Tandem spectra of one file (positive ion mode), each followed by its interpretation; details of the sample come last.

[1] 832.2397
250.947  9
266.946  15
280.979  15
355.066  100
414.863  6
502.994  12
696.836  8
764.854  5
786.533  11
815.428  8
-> Likely siloxane background ion. This scan alone may not settle the call. Estimated probability 0.93. It comes off at 22.4 min.

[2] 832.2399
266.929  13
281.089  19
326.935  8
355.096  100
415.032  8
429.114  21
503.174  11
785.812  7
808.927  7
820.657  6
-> Likely siloxane background ion. This scan alone may not settle the call. Estimated probability 0.93. It comes off at 22.3 min.

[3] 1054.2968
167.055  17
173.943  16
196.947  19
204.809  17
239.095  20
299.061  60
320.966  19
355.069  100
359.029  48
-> Likely siloxane background ion. Estimated probability 0.95. It comes off at 22.2 min.

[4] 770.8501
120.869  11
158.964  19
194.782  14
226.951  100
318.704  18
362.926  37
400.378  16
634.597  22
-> Reads as salt cluster ion (C11H7O18F6Na10+). Estimated probability 0.90. It comes off at 22.7 min.

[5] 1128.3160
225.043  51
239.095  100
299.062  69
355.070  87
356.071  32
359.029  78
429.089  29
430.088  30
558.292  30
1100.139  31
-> Likely siloxane background ion. This scan alone may not settle the call. Estimated probability 0.93. It comes off at 22.1 min.

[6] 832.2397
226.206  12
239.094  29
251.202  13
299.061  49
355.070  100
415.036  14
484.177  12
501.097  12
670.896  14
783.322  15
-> Likely siloxane background ion. Estimated probability 0.95. It comes off at 22.4 min.

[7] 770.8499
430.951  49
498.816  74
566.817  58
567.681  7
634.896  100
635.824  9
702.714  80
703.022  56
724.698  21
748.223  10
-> Reads as salt cluster ion (C11H7O18F6Na10+). This scan alone may not settle the call. Estimated probability 0.88. It comes off at 22.6 min.

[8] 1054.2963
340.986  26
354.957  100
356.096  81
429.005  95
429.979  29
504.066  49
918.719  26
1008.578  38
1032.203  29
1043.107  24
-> Likely siloxane background ion. This scan alone may not settle the call. Estimated probability 0.93. It comes off at 22.3 min.

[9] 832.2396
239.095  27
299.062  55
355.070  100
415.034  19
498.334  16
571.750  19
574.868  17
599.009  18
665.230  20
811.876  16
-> Likely siloxane background ion. This scan alone may not settle the call. Estimated probability 0.93. It comes off at 22.5 min.

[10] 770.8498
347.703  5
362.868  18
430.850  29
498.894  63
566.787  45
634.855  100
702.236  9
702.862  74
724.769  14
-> Reads as salt cluster ion (C11H7O18F6Na10+). This scan alone may not settle the call. Estimated probability 0.88. It comes off at 22.4 min.

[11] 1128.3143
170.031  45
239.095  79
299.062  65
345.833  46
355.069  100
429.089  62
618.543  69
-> Likely siloxane background ion. Estimated probability 0.95. It comes off at 22.8 min.

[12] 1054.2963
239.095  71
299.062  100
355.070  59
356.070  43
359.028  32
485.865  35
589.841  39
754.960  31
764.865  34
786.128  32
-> Likely siloxane background ion. This scan alone may not settle the call. Estimated probability 0.93. It comes off at 22.3 min.

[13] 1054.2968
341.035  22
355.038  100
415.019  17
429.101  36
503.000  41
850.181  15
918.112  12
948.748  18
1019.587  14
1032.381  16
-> Likely siloxane background ion. This scan alone may not settle the call. Estimated probability 0.93. It comes off at 22.2 min.

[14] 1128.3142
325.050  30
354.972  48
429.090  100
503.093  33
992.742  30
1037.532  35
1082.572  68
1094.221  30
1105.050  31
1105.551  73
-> Likely siloxane background ion. This scan alone may not settle the call. Estimated probability 0.93. It comes off at 22.9 min.

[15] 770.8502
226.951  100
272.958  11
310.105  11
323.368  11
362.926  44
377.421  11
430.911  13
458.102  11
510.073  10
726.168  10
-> Reads as salt cluster ion (C11H7O18F6Na10+). This scan alone may not settle the call. Estimated probability 0.88. It comes off at 22.3 min.

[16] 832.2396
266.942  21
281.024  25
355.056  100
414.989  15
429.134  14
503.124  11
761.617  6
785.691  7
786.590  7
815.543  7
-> Likely siloxane background ion. This scan alone may not settle the call. Estimated probability 0.93. It comes off at 22.5 min.

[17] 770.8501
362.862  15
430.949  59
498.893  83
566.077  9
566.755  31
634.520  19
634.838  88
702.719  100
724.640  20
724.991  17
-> Reads as salt cluster ion (C11H7O18F6Na10+). This scan alone may not settle the call. Estimated probability 0.88. It comes off at 22.7 min.

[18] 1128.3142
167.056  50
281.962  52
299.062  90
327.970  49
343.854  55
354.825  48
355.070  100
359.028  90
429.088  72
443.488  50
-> Likely siloxane background ion. This scan alone may not settle the call. Estimated probability 0.93. It comes off at 22.9 min.

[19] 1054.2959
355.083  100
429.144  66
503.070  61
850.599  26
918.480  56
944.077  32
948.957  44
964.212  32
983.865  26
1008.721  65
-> Likely siloxane background ion. This scan alone may not settle the call. Estimated probability 0.93. It comes off at 22.4 min.

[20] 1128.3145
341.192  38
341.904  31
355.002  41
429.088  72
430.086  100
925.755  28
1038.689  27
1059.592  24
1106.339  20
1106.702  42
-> Likely siloxane background ion. This scan alone may not settle the call. Estimated probability 0.93. It comes off at 22.7 min.

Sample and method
Organism: Komagataella phaffii
Mass spectrometer: Orbitrap ID-X
Preparation in this study: Reverse phase Acquity HSS T3 column (2.1x150 mm, 1.8 um), ACN/water and IPA/ACN with ammonium formate and formic acid, 23 min gradient; Orbitrap ID-X, positive mode, MSn with ion trap MS3.
Study design: Lipidomics of the yeast Komagataella phaffii by reverse-phase LC-MS/MS and MSn on an Orbitrap ID-X. The data set serves lipid annotation using MS3 fragmentation; no experimental groups are compared.
Sample: method: reverse phase, positive mode, MSn (MS3) on Orbitrap ID-X; material: yeast cells
Dataset: Komagataella phaffii lipids RP IDX
Keywords: yeast, RP, lipids
